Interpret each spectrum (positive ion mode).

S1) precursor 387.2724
strong (>30%): 205.1307 [C10H18N2NaO+]
medium (5-30%): 133.0853 89.0591 177.1134 206.1335 178.1179 124.0796
weak (<5%): 80.0534 371.2260 87.0424
Interpretation: Ion formula C20H36N4NaO2+; adduct and structure open. A better scan would help confirm this. Estimated probability 0.93. RT = 2.9 min

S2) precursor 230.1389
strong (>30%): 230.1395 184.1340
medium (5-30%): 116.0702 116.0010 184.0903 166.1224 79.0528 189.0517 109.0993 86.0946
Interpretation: Neutral losses: CH2O2 + H2O to 166.1224. Small ions: 166.1224 C10H16NO+, 116.0702 C5H10NO2+. RT = 1.6 min

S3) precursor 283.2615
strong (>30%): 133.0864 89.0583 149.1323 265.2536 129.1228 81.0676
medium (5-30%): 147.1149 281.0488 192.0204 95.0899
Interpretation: Small ions: 89.0583 C4H9O2+. Often a marker: 89.0583 (polyethylene glycol unit); isomers are possible. RT = 0.9 min

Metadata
Source: Homo sapiens
Mass spectrometer: maXis
Preparation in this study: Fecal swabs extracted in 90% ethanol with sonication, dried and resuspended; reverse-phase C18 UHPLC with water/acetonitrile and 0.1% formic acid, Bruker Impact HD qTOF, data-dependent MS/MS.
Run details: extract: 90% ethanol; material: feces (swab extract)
Study: AMG 500 09202016
Accession: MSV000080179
